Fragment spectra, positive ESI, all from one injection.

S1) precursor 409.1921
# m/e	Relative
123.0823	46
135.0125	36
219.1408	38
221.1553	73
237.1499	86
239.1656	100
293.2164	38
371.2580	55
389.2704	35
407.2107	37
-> Small ions: 123.0823 C8H11O+. Elutes at 3.8 min.

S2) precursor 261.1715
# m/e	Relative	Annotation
133.1026	22	C10H13+
151.1123	30	C10H15O+
179.1100	27
180.1141	20
197.1165	46	C11H17O3+
215.1286	100	C11H19O4+
216.1333	18
225.1501	30	C13H21O3+
243.1581	17	C13H23O4+
244.1616	17
-> Ion formula probably C13H25O5+. A better scan would help confirm this. Elutes at 4.7 min.

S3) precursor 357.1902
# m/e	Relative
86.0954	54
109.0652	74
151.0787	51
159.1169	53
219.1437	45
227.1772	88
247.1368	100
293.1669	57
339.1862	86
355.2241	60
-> Small ions: 86.0954 C5H12N+. Commonly read as 86.0954 (leucine or isoleucine immonium), though other structures fit. Elutes at 3.7 min.

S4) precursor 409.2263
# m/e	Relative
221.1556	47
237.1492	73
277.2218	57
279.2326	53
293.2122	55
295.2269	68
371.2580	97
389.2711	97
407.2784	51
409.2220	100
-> Not annotated. Elutes at 3.9 min.

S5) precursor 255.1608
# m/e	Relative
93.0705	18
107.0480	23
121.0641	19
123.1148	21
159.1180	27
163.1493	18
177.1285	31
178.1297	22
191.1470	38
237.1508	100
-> Ion formula probably C14H23O4+. Elutes at 3.7 min.

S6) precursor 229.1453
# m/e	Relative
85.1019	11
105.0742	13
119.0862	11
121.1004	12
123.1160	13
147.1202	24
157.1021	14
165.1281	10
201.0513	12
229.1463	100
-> Ion formula probably C12H21O4+. Elutes at 4.9 min.

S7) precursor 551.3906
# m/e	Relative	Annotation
95.0851	41
109.1000	33
251.2016	31
277.2178	58
307.2640	62
533.3793	55	C30H54NaO6+
548.3646	90
549.3297	37
549.3724	100
551.3894	52	C30H56NaO7+ precursor
-> Ion formula probably C30H56NaO7+. This spectrum alone may not be enough to confirm it. Elutes at 7.4 min.

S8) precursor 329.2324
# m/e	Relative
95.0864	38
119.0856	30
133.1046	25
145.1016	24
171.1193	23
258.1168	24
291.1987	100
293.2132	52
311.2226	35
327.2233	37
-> Ion formula probably C18H33O5+. Much of the strong signal is not assigned to this ion. Elutes at 3.7 min.

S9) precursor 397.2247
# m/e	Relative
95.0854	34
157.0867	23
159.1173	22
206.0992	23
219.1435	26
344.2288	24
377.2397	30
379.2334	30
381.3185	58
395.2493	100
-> Unassigned. Elutes at 5.0 min.

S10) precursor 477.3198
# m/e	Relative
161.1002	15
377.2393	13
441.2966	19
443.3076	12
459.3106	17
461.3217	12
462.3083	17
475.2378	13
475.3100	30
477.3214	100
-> Losses from the precursor: H2O to 459.3106, 2 H2O to 441.2966. Elutes at 5.6 min.

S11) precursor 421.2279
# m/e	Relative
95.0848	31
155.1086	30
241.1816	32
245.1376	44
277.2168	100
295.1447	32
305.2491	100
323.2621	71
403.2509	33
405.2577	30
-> Small ions: 155.1086 C9H15O2+. Elutes at 5.4 min.

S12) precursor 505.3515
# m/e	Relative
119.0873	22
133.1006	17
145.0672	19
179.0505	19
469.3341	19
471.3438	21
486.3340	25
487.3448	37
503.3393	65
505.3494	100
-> Losses from the precursor: H2O to 487.3448, 2 H2O to 469.3341. Formula candidates: C25H49N2O8+ 0.46. Elutes at 6.7 min.

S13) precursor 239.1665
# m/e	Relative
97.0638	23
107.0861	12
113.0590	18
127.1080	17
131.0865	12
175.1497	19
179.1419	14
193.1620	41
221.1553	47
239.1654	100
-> Losses from the precursor: H2O to 221.1553, CH2O2 to 193.1620, CH2O2 + H2O to 175.1497. Elutes at 4.0 min.

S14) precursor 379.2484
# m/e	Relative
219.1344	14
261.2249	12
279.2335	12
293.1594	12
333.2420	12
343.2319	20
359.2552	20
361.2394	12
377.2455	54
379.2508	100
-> Ion formula probably C22H35O5+. Elutes at 5.6 min.

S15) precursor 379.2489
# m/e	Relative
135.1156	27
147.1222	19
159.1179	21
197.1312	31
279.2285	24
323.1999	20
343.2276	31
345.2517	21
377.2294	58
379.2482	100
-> Losses from the precursor: 2 H2O to 343.2276. Small ions: 159.1179 C12H15+. Elutes at 6.1 min.

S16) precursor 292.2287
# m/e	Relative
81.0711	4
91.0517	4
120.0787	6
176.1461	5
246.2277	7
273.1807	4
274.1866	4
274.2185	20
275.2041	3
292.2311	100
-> C18H30NO2+; most likely C18H29NO2 as [M+H]+. No structure assigned. Elutes at 4.6 min.

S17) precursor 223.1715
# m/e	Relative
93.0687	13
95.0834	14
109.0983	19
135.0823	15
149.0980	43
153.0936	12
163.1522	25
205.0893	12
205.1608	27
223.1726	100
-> Ion formula probably C14H23O2+. Elutes at 4.2 min.

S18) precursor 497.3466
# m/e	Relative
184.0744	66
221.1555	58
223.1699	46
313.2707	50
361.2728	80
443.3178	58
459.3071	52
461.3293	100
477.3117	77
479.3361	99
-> Losses from the precursor: H2O to 479.3361, 2 H2O to 461.3293, 3 H2O to 443.3178. Elutes at 7.2 min.

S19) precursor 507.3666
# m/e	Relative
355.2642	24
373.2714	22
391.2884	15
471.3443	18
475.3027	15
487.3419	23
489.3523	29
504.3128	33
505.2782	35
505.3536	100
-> Losses from the precursor: 2 H2O to 471.3443. Elutes at 6.0 min.

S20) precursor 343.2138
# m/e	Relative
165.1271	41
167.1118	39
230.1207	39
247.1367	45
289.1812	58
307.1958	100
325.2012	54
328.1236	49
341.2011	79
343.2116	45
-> Losses from the precursor: 3 H2O to 289.1812. Formula candidates: C19H27N4O2+ 0.28. Elutes at 3.7 min.

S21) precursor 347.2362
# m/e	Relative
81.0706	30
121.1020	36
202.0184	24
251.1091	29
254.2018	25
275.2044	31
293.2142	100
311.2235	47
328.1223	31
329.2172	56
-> Small ions: 121.1020 C9H13+, 81.0706 C6H9+. Elutes at 3.7 min.

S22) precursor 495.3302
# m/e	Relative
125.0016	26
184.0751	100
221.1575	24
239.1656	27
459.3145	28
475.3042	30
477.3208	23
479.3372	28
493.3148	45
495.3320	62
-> Losses from the precursor: H2O to 477.3208. Elutes at 7.0 min.

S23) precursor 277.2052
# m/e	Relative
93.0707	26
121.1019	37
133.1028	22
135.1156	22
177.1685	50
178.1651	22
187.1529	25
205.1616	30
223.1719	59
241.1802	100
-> Losses from the precursor: 3 H2O to 223.1719. Elutes at 3.6 min.

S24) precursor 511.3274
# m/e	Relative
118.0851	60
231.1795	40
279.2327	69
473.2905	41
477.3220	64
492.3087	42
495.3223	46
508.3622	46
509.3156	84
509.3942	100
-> No confident match or formula. Elutes at 6.4 min.

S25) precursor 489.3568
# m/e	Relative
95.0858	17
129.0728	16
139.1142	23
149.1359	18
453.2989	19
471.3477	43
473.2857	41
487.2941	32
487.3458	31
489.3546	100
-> Losses from the precursor: H2O to 471.3477. Elutes at 7.3 min.

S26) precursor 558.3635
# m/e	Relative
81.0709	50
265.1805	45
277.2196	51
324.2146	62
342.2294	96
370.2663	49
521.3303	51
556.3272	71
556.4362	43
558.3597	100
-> Small ions: 81.0709 C6H9+. Elutes at 7.3 min.

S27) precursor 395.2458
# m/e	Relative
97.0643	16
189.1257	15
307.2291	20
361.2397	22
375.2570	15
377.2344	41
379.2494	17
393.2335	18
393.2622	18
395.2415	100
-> Losses from the precursor: H2O to 377.2344. Formula candidates: C23H31N4O2+ 0.34. Elutes at 5.5 min.

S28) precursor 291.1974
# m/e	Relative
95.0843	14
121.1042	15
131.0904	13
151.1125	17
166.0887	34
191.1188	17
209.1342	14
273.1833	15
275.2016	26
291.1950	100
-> Ion formula probably C18H27O3+. Elutes at 4.0 min.

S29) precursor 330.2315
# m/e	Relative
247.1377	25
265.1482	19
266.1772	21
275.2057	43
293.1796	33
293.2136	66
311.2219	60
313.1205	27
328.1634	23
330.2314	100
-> Not annotated. Elutes at 4.1 min.

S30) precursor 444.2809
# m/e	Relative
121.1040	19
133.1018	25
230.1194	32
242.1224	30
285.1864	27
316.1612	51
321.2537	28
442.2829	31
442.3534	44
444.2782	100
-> Ion formula probably C26H38NO5+. A better scan would help confirm this. Elutes at 6.4 min.

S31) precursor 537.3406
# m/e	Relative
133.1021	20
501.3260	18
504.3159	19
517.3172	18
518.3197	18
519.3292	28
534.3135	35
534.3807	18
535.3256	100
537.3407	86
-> Losses from the precursor: H2O to 519.3292. Small ions: 133.1021 C10H13+. Elutes at 6.0 min.

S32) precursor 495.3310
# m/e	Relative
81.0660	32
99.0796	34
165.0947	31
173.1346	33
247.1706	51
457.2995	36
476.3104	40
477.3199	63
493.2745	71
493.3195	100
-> Losses from the precursor: H2O to 477.3199. Elutes at 5.9 min.

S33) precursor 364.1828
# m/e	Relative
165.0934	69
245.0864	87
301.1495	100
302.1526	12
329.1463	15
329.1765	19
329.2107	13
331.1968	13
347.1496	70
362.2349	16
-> Losses from the precursor: H2O + NH3 to 329.1463. Elutes at 4.9 min.

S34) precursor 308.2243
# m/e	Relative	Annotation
122.0609	2	C7H8NO+
123.0675	2
178.1253	2	C11H16NO+
179.1342	4
192.1393	4	C12H18NO+
262.2213	2
289.1790	2
290.2142	22	C18H28NO2+
291.2180	5
308.2242	100	C18H30NO3+ precursor
-> Ion formula probably C18H30NO3+. A better scan would help confirm this. Elutes at 4.6 min.
Possible structures for C18H29NO3 [M+H]+ (probability): O=C(O)CC1(CN2CC3(CCCCC3)CC2=O)CCCCC1, p=0.24 | none of these, p=0.76

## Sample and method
Organism: Mus musculus
Mass spectrometer: maXis
Study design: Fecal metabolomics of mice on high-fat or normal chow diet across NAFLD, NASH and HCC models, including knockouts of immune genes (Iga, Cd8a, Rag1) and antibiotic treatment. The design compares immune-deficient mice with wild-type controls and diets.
Health: obese, CD8KO
Time: 6 months
Method: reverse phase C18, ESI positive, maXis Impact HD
Extract: ethanol-water (9:1)
Material: feces
Treatment: high-fat diet
Genotype: Cd8a knockout
Strain: C57Bl/6
Antibiotics: none
Dataset: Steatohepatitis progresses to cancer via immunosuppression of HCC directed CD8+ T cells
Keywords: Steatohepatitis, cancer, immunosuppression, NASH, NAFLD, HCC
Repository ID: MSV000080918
